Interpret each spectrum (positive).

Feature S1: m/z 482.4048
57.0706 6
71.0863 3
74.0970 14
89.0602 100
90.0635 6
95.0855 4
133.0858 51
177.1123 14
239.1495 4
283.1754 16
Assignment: Likely formula C25H52O7 ([M+NH4]+, ion C25H56NO7+). Likely class: Organooxygen compounds. Confidence 0.87. Retention 12.2 min.
Annotated peaks: m/z 57.0706 C4H9+ | m/z 95.0855 C7H11+ | m/z 283.1754 C12H27O7+
Chance of each structure for C25H52O7 [M+NH4]+: CCCCCCCCCCCCCOCCOCCOCCOCCOCCOCCO: 15% | CCCCCCCCCCCC(C)OCCOCCOCCOCCOCCOCCO (in silico): 8% | something else: 77%

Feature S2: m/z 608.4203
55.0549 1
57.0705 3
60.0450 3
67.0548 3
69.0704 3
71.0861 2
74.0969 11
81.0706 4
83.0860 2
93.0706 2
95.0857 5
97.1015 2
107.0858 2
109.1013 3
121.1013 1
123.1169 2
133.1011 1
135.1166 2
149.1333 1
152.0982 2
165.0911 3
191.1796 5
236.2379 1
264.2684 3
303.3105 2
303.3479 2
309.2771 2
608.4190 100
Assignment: Likely formula C36H60NO3P ([M+Na]+, ion C36H60NNaO3P+). Likely class: Benzene and substituted derivatives. Another ion of the same compound would help confirm this. Confidence 0.74. Retention 12.1 min.
Annotated peaks: m/z 55.0549 C4H7+ | m/z 57.0705 C4H9+ | m/z 67.0548 C5H7+ | m/z 69.0704 C5H9+ | m/z 71.0861 C5H11+ | m/z 74.0969 C4H12N+ | m/z 81.0706 C6H9+ | m/z 83.0860 C6H11+ | m/z 93.0706 C7H9+ | m/z 95.0857 C7H11+ | m/z 97.1015 C7H13+ | m/z 107.0858 C8H11+ | m/z 109.1013 C8H13+ | m/z 149.1333 C11H17+ | m/z 191.1796 C14H23+ | m/z 236.2379 C16H30N+ | m/z 264.2684 C18H34N+ | m/z 608.4190 C36H60NNaO3P+ (precursor)

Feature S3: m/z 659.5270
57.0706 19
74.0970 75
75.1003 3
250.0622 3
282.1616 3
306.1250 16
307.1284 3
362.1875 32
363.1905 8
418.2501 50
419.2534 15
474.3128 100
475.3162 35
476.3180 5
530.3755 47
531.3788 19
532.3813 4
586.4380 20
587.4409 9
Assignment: Small ions: 74.0970 C4H12N+. Candidate ion formulas, none certain: C40H72N2O3P+ (score 0.08, explains 65%). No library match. Retention 12.1 min.

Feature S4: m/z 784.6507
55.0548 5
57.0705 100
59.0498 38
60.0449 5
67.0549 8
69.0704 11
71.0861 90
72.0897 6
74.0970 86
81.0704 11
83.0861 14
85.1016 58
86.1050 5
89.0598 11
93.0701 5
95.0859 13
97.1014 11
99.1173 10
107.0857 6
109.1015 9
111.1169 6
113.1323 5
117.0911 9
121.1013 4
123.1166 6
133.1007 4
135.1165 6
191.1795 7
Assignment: Best ion formula, uncertain: C42H90NO11+. Confidence 0.59. Retention 12.1 min.
Annotated peaks: m/z 55.0548 C4H7+ | m/z 57.0705 C4H9+ | m/z 59.0498 C3H7O+ | m/z 67.0549 C5H7+ | m/z 69.0704 C5H9+ | m/z 71.0861 C5H11+ | m/z 81.0704 C6H9+ | m/z 83.0861 C6H11+ | m/z 85.1016 C6H13+ | m/z 93.0701 C7H9+ | m/z 95.0859 C7H11+ | m/z 97.1014 C7H13+ | m/z 99.1173 C7H15+ | m/z 107.0857 C8H11+ | m/z 109.1015 C8H13+ | m/z 111.1169 C8H15+ | m/z 113.1323 C8H17+ | m/z 117.0911 C6H13O2+ | m/z 191.1795 C14H23+

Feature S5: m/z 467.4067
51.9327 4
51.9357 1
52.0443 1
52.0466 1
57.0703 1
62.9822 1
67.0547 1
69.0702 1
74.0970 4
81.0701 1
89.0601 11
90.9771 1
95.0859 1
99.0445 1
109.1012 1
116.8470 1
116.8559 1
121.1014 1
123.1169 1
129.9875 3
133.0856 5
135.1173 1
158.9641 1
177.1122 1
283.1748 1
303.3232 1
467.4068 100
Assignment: Small ions: 109.1012 C8H13+, 95.0859 C7H11+, 89.0601 C4H9O2+, 81.0701 C6H9+, 69.0702 C5H9+, 67.0547 C5H7+, 57.0703 C4H9+. No confident formula. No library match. Retention 12.1 min.

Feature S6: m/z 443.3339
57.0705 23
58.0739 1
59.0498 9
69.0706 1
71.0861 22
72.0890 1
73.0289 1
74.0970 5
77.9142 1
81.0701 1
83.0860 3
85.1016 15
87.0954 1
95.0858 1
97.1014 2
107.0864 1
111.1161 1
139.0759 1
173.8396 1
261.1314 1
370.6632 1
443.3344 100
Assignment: Likely formula C23H48O6 ([M+Na]+, ion C23H48NaO6+). Likely class: Organooxygen compounds. Another ion of the same compound would help confirm this. Confidence 0.87. Retention 12.2 min.
Annotated peaks: m/z 57.0705 C4H9+ | m/z 59.0498 C3H7O+ | m/z 69.0706 C5H9+ | m/z 71.0861 C5H11+ | m/z 73.0289 C3H5O2+ | m/z 81.0701 C6H9+ | m/z 83.0860 C6H11+ | m/z 85.1016 C6H13+ | m/z 95.0858 C7H11+ | m/z 97.1014 C7H13+ | m/z 107.0864 C8H11+ | m/z 111.1161 C8H15+ | m/z 139.0759 C8H11O2+ | m/z 261.1314 C10H22NaO6+ | m/z 443.3344 C23H48NaO6+ (precursor)

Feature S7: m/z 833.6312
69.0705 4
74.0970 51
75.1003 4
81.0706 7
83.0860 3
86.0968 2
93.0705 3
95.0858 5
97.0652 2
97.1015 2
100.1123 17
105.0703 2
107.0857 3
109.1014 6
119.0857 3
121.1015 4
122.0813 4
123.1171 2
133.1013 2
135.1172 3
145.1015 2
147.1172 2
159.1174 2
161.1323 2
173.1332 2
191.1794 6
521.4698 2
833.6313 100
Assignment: Small ions: 122.0813 C4H12NO3+, 119.0857 C9H11+, 109.1014 C8H13+, 107.0857 C8H11+, 100.1123 C6H14N+, 95.0858 C7H11+, 83.0860 C6H11+, 74.0970 C4H12N+. No confident formula. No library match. Retention 12.1 min.

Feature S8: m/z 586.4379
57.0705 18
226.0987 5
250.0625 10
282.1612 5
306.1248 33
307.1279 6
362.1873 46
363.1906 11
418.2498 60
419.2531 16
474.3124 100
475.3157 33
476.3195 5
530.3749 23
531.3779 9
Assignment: Likely formula C36H60NO3P ([M+H]+, ion C36H61NO3P+). Likely class: Benzene and substituted derivatives. Confidence 0.83. Retention 12.1 min.
Annotated peaks: m/z 57.0705 C4H9+ | m/z 250.0625 C12H13NO3P+ | m/z 306.1248 C16H21NO3P+ | m/z 418.2498 C24H37NO3P+ | m/z 474.3124 C28H45NO3P+ | m/z 530.3749 C32H53NO3P+ (loss of C4H8)
Chance of each structure for C36H60NO3P [M+H]+: CCCCN(CCCC)P(=O)(Oc1ccc(C(C)(C)C)cc1C(C)(C)C)Oc1ccc(C(C)(C)C)cc1C(C)(C)C (in silico): 11% | CC(C)(C)c1cc(C(C)(C)C)c(OP(N)(=O)Oc2c(C(C)(C)C)cc(C(C)(C)C)cc2C(C)(C)C)c(C(C)(C)C)c1 (in silico): 3% | something else: 86%

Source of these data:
Source given for the study: environmental samples
Acquired on: Q Exactive HF
Preparation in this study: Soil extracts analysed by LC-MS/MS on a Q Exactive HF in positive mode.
Setting: forest
Method: positive mode LC-MS/MS, Q Exactive HF
Material: forest soil
Project: Tuebingen Forest Soil Meta-Metabolome
